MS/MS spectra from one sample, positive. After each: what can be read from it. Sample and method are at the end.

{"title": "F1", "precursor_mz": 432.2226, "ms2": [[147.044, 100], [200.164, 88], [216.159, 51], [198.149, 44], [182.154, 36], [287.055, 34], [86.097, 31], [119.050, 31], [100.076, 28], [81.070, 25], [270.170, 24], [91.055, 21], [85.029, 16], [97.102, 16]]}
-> Precursor loses C6H10O5 to 270.170. Fragments with one fitting formula: 100.076 C5H10NO+, 97.102 C7H13+, 91.055 C7H7+, 86.097 C5H12N+, 81.070 C6H9+. Energy setting: 27.5.

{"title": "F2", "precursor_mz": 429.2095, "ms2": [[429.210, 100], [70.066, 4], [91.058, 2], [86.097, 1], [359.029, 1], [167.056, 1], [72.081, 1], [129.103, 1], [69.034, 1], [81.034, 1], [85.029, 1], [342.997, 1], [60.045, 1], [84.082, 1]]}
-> Fragments with one fitting formula: 129.103 C6H13N2O+, 86.097 C5H12N+, 85.029 C4H5O2+, 72.081 C4H10N+. Energy setting: 27.5.

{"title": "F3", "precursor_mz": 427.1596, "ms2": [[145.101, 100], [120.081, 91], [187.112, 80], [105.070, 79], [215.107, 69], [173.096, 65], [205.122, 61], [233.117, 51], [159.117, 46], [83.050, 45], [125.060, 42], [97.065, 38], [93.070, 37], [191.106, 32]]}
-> Fragments with one fitting formula: 159.117 C12H15+, 145.101 C11H13+, 125.060 C7H9O2+, 120.081 C8H10N+, 105.070 C8H9+, 97.065 C6H9O+, 93.070 C7H9+. Energy setting: 27.5.

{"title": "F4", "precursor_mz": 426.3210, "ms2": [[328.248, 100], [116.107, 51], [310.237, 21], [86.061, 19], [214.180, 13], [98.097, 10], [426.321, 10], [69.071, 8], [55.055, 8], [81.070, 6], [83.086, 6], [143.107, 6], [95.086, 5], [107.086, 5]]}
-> Ion formula probably C24H44NO5+. (p = 0.63). Energy setting: 27.5.
Fragment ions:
426.321 C24H44NO5+ precursor
328.248 C18H34NO4+ (C6H10O lost)
310.237 C18H32NO3+
214.180 C12H24NO2+
143.107 C8H15O2+
116.107 C6H14NO+
107.086 C8H11+
98.097 C6H12N+
95.086 C7H11+
86.061 C4H8NO+
83.086 C6H11+
81.070 C6H9+
69.071 C5H9+
55.055 C4H7+

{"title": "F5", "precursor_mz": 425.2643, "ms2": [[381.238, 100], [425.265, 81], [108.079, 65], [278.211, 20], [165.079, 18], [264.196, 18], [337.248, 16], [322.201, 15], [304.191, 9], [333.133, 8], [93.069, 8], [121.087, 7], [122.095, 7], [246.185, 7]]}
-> Ion formula probably C22H37N2O6+. (p = 0.52). Energy setting: 27.5.
Fragment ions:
425.265 C22H37N2O6+ precursor
381.238 C20H33N2O5+ (C2H4O lost)
337.248 C19H33N2O3+ (C3H4O3 lost)
322.201 C18H28NO4+
304.191 C18H26NO3+
278.211 C17H28NO2+
264.196 C16H26NO2+
246.185 C16H24NO+
165.079 C9H11NO2+•
121.087 C5H13O3+

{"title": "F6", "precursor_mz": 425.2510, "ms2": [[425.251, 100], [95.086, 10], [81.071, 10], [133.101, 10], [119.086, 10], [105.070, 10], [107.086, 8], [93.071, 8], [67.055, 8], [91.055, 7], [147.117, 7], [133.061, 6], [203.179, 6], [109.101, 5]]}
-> Fragments with one fitting formula: 147.117 C11H15+, 133.101 C10H13+, 119.086 C9H11+, 109.101 C8H13+, 107.086 C8H11+, 105.070 C8H9+, 95.086 C7H11+, 91.055 C7H7+. Energy setting: 27.5.

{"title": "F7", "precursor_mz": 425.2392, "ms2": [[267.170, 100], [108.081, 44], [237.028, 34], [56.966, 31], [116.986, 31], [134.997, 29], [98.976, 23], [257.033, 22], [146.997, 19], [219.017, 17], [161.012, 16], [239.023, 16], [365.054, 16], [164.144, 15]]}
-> Fragments with one fitting formula: 164.144 C11H18N+, 108.081 C7H10N+. Energy setting: 27.5.

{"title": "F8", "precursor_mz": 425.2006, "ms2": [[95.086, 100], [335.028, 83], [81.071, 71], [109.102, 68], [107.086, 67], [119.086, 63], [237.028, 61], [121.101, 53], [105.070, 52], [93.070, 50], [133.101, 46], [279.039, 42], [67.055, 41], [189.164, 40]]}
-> Fragments with one fitting formula: 133.101 C10H13+, 121.101 C9H13+, 119.086 C9H11+, 109.102 C8H13+, 107.086 C8H11+, 105.070 C8H9+, 95.086 C7H11+, 93.070 C7H9+. Energy setting: 27.5.

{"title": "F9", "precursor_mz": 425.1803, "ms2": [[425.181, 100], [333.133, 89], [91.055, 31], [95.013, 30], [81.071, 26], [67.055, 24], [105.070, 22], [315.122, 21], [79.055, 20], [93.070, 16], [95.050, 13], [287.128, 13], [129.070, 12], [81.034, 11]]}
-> Ion C21H29O9+, likely [M+H]+ of C21H28O9; structure open. (p = 0.81). Energy setting: 27.5.
Fragment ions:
425.181 C21H29O9+ precursor
333.133 C18H21O6+ (C3H8O3 lost)
315.122 C18H19O5+
287.128 C17H19O4+
129.070 C10H9+
105.070 C8H9+
95.050 C6H7O+
95.013 C5H3O2+
93.070 C7H9+
91.055 C7H7+
81.071 C6H9+
81.034 C5H5O+
79.055 C6H7+
67.055 C5H7+

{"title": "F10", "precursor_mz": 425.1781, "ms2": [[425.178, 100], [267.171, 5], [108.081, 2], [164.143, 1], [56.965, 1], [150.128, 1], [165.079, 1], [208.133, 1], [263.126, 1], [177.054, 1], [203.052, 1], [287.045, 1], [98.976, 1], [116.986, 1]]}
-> Precursor loses C6H10O5 to 263.126. Fragments with one fitting formula: 164.143 C11H18N+, 150.128 C10H16N+, 108.081 C7H10N+. Energy setting: 27.5.

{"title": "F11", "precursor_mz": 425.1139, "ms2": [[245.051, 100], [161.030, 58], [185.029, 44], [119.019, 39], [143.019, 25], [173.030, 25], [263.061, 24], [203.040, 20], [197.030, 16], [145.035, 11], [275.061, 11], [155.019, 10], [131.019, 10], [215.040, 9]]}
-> Precursor loses C6H10O5 to 263.061, C6H12O6 to 245.051. Energy setting: 27.5.

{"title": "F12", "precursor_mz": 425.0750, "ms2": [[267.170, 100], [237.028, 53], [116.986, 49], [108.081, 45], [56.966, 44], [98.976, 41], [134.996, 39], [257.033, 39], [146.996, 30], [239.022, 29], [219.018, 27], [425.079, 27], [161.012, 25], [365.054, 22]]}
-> Reads as calcium adduct ion (CaC17H21O10+). (p = 0.85). Energy setting: 27.5.

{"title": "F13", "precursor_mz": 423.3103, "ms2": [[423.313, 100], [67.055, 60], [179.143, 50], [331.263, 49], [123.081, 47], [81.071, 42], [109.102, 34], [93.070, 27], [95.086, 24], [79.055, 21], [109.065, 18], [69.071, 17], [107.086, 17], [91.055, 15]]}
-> Ion C25H43O5+, likely [M+H]+ of C25H42O5; structure open. (p = 0.80). Energy setting: 27.5.
Structure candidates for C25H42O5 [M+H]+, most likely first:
CCCCCc1oc(C=CCCCCCCCCC(=O)OCC(O)CO)c(C)c1C (in silico) 0.16
not listed 0.84
Fragment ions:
423.313 C25H43O5+ precursor
331.263 C22H35O2+ (C3H8O3 lost)
179.143 C12H19O+
123.081 C8H11O+
109.102 C8H13+
109.065 C7H9O+
107.086 C8H11+
95.086 C7H11+
93.070 C7H9+
91.055 C7H7+
81.071 C6H9+
79.055 C6H7+
69.071 C5H9+
67.055 C5H7+

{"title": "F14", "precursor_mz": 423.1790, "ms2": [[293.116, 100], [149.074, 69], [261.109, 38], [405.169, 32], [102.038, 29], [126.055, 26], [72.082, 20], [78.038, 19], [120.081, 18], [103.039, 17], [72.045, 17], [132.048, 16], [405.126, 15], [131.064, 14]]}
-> Ion C17H31N2O8S+, likely [M+H]+ of C17H30N2O8S; structure open. (p = 0.75). Energy setting: 27.5.
Fragment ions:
405.169 C17H29N2O7S+ (H2O lost)
293.116 C11H21N2O5S+
261.109 C10H17N2O6+
149.074 C5H13N2OS+
132.048 C5H10NOS+
131.064 C5H11N2S+
126.055 C6H8NO2+
120.081 C8H10N+
103.039 C4H7O3+
102.038 C4H8NS+
78.038 C2H8NS+
72.082 C4H10N+
72.045 C3H6NO+

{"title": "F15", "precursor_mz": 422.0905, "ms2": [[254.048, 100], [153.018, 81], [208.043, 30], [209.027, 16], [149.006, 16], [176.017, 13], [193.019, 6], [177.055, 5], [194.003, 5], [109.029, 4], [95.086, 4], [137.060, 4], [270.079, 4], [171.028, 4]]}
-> Ion formula probably C19H20NO8S+. (p = 0.53). Energy setting: 27.5.
Fragment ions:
254.048 C11H12NO4S+
209.027 C10H9O3S+
208.043 C10H10NO2S+
177.055 C10H9O3+
176.017 C9H6NOS+
153.018 C7H5O4+
149.006 C8H5OS+
137.060 C8H9O2+
109.029 C6H5O2+
95.086 C7H11+

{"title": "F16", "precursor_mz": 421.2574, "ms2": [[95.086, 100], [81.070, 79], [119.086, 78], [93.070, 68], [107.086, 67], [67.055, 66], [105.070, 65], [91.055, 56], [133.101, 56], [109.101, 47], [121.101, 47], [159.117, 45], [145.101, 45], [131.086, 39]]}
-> Tentative formulas, best first: C24H37O6+ (90% of fragment height). Under C24H37O6+: peaks explained: 159.117 C12H15+, 145.101 C11H13+, 133.101 C10H13+, 131.086 C10H11+, 121.101 C9H13+, 119.086 C9H11+, 109.101 C8H13+, 107.086 C8H11+, 105.070 C8H9+, 95.086 C7H11+, 93.070 C7H9+, 91.055 C7H7+, 81.070 C6H9+, 67.055 C5H7+. Energy setting: 27.5.

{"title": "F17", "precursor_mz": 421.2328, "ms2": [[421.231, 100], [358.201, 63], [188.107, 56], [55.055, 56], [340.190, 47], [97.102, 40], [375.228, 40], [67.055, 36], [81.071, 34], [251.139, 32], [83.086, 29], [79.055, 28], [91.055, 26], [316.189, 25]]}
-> Precursor loses CH2O2 to 375.228. Fragments with one fitting formula: 97.102 C7H13+, 91.055 C7H7+, 79.055 C6H7+. Energy setting: 27.5.

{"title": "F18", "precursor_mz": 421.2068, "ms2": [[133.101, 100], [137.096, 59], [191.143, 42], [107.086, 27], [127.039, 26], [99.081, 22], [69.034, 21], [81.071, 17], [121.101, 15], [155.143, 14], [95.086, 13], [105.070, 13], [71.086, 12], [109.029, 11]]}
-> Ion formula probably C19H33O10+. (p = 0.61). Energy setting: 27.5.
Fragment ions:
191.143 C13H19O+
155.143 C10H19O+
137.096 C9H13O+
133.101 C10H13+
127.039 C6H7O3+
121.101 C9H13+
109.029 C6H5O2+
107.086 C8H11+
105.070 C8H9+
99.081 C6H11O+
95.086 C7H11+
81.071 C6H9+
71.086 C5H11+
69.034 C4H5O+

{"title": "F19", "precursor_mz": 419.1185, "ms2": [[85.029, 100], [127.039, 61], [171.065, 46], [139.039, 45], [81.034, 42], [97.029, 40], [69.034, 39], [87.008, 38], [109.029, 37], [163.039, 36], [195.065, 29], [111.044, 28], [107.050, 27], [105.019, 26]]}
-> Fragments with one fitting formula: 171.065 C8H11O4+, 139.039 C7H7O3+, 127.039 C6H7O3+, 111.044 C6H7O2+, 109.029 C6H5O2+, 107.050 C7H7O+, 105.019 C3H5O4+, 97.029 C5H5O2+. Energy setting: 27.5.

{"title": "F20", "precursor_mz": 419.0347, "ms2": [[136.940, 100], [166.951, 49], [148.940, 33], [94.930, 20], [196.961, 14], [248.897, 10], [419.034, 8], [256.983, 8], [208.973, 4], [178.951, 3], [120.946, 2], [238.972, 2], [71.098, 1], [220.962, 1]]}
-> Reads as inorganic or metal-containing ion. (p = 0.80). Energy setting: 27.5.

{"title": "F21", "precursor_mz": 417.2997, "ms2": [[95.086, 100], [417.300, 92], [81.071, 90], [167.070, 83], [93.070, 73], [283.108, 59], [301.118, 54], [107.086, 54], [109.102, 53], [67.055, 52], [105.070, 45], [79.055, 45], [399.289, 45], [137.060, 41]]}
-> Ion formula probably C26H41O4+. (p = 0.86). Energy setting: 27.5.
Fragment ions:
417.300 C26H41O4+ precursor
399.289 C26H39O3+ (H2O lost)
167.070 C9H11O3+
137.060 C8H9O2+
109.102 C8H13+
107.086 C8H11+
105.070 C8H9+
95.086 C7H11+
93.070 C7H9+
81.071 C6H9+
79.055 C6H7+
67.055 C5H7+

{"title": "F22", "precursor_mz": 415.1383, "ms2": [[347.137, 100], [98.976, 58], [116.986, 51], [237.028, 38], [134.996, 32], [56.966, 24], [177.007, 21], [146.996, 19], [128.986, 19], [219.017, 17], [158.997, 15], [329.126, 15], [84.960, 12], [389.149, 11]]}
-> Reads as calcium adduct ion (CaC14H28N2O8Na+). (p = 0.58). Energy setting: 27.5.

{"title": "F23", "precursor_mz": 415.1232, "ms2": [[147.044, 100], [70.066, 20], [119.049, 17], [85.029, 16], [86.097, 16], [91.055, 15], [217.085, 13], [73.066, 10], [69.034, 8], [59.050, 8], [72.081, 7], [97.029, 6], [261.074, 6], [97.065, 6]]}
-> Fragments with one fitting formula: 97.065 C6H9O+, 97.029 C5H5O2+, 91.055 C7H7+. Energy setting: 27.5.

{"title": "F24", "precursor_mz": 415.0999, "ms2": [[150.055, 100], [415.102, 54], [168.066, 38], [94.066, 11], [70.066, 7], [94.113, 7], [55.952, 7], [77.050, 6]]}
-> Fragments with one fitting formula: 168.066 C8H10NO3+, 94.066 C6H8N+, 70.066 C4H8N+. Energy setting: 27.5.

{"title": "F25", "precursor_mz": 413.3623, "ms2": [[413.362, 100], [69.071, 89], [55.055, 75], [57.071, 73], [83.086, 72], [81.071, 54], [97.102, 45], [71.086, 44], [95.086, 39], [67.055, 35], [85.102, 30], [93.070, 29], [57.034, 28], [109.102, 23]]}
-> Ion formula C25H49O4+; adduct and structure open. (p = 1.00). Energy setting: 27.5.
Fragment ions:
413.362 C25H49O4+ precursor
109.102 C8H13+
97.102 C7H13+
95.086 C7H11+
93.070 C7H9+
85.102 C6H13+
83.086 C6H11+
81.071 C6H9+
71.086 C5H11+
69.071 C5H9+
67.055 C5H7+
57.071 C4H9+
57.034 C3H5O+
55.055 C4H7+

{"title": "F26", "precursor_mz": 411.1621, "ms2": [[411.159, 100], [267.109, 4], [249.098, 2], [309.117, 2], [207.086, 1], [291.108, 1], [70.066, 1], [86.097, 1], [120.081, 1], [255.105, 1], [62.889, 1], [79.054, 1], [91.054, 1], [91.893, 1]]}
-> Fragments with one fitting formula: 120.081 C8H10N+, 91.054 C7H7+, 86.097 C5H12N+, 79.054 C6H7+, 70.066 C4H8N+. Energy setting: 27.5.

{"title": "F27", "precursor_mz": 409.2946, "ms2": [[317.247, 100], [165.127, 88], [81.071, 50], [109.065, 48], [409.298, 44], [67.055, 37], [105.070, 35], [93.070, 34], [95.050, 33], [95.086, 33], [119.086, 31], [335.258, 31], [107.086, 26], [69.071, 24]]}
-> Ion C24H41O5+, likely [M+H]+ of C24H40O5; structure open. Likely class: Fatty Acyls. (p = 0.78). Energy setting: 27.5.
Fragment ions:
409.298 C24H41O5+ precursor
335.258 C21H35O3+ (C3H6O2 lost)
317.247 C21H33O2+ (C3H8O3 lost)
165.127 C11H17O+
119.086 C9H11+
109.065 C7H9O+
107.086 C8H11+
105.070 C8H9+
95.086 C7H11+
95.050 C6H7O+
93.070 C7H9+
81.071 C6H9+
69.071 C5H9+
67.055 C5H7+

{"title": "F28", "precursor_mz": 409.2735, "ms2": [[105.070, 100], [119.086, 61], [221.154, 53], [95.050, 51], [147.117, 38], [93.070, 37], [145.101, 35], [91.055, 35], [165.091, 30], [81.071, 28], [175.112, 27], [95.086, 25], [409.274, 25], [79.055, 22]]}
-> Ion C27H37O3+, likely [M+H]+ of C27H36O3; structure open. (p = 0.81). Energy setting: 27.5.
Structure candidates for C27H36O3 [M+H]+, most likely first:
Apo-10'-violaxanthal, CC(C=CC=O)=CC=CC=C(C)C=CC=C(C)C=CC12OC1(C)CC(O)CC2(C)C 0.23
CC(C=CC=O)=CC=CC=C(C)C=CC=C(C)C1C=C2C(C)(C)CC(O)CC2(C)O1 (in silico) 0.05
CC(=O)CCCC(C)(C)C(=O)C=CC(C)=CC=CC(C)=CC=CC=C(C)C=CC=O 0.03
not listed 0.69
Fragment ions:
409.274 C27H37O3+ precursor
221.154 C14H21O2+
175.112 C12H15O+
165.091 C10H13O2+
147.117 C11H15+
145.101 C11H13+
119.086 C9H11+
105.070 C8H9+
95.086 C7H11+
95.050 C6H7O+
93.070 C7H9+
91.055 C7H7+
81.071 C6H9+
79.055 C6H7+

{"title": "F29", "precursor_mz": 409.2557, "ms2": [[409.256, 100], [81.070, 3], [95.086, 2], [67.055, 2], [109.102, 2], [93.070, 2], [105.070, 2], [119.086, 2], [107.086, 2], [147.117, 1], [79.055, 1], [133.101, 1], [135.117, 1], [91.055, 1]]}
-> Ion C21H38NaO6+, likely [M+Na]+ of C21H38O6; structure open. (p = 0.86). Energy setting: 27.5.
Fragment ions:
409.256 C21H38NaO6+ precursor
147.117 C11H15+
135.117 C10H15+
133.101 C10H13+
119.086 C9H11+
109.102 C8H13+
107.086 C8H11+
105.070 C8H9+
95.086 C7H11+
93.070 C7H9+
91.055 C7H7+
81.070 C6H9+
79.055 C6H7+
67.055 C5H7+

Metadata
Organism listed for the study: Sesbania cannabina
Acquired on: Q Exactive
Data set: Reference metabolome of Sesbania cannabina, several tissues, redundant spectra removed
